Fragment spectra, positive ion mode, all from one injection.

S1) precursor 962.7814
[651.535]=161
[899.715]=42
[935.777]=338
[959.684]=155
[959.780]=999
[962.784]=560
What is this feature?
Tentative composition C61H104NO7+. This ion alone may not settle the call. It comes off at 9.9 min.

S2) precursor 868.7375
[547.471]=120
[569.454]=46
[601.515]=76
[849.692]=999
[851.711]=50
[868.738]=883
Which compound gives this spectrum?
The ion is C55H98NO6+. It comes off at 10.0 min.

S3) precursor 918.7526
[571.470]=83 "C37H63O4+"
[573.486]=118 "C37H65O4+"
[585.488]=35 "C38H65O4+"
[597.484]=78 "C39H65O4+"
[599.501]=69 "C39H67O4+"
[870.750]=47
[882.750]=78
[901.729]=40 "C59H97O6+"
[906.750]=178
[918.753]=999 "precursor"
Which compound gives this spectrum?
The ion is C59H100NO6+. A better scan would help confirm this. Confidence 0.92. It comes off at 10.0 min.

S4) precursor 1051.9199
[184.073]=160 "C5H15NO4P+"
[769.659]=12 "C45H90N2O5P+"
[795.673]=23 "C47H92N2O5P+"
[963.727]=27
[975.740]=83
[975.818]=18
[980.774]=61
[980.863]=104
[1033.919]=12
[1051.914]=999 "precursor"
Best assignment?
Tentative composition C63H124N2O7P+. It comes off at 10.2 min.

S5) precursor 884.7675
[547.472]=94 "C35H63O4+"
[575.502]=98 "C37H67O4+"
[580.828]=231
[581.833]=122
[587.503]=203 "C38H67O4+"
[599.503]=104 "C39H67O4+"
[612.885]=122
[820.737]=155 "C51H98NO6+"
[867.743]=100 "C56H99O6+"
[884.769]=999 "precursor"
Annotation?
The ion is C56H102NO6+. Likely class: Glycerolipids. Confidence 0.99. It comes off at 10.2 min.

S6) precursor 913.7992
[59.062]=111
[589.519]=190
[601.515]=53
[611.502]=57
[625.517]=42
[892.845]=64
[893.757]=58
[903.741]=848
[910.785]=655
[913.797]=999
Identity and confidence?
Tentative composition C58H106NO6+. What was isolated is the M+1 isotope of that ion. It comes off at 10.3 min.

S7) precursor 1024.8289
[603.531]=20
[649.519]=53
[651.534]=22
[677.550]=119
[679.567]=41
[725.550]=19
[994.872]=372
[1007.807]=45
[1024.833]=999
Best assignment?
Tentative composition C67H110NO6+. It comes off at 10.4 min.

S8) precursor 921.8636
[575.501]=999 "C37H67O4+"
[577.517]=823 "C37H69O4+"
[601.516]=882 "C39H69O4+"
[603.530]=199 "C39H71O4+"
[921.856]=44 "precursor"
What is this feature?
Tentative composition C62H113O4+. It comes off at 10.4 min.

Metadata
Species: Mus musculus
Treatment: maternal control diet plus BPA
Material: plasma
Time: 10 months
Dataset: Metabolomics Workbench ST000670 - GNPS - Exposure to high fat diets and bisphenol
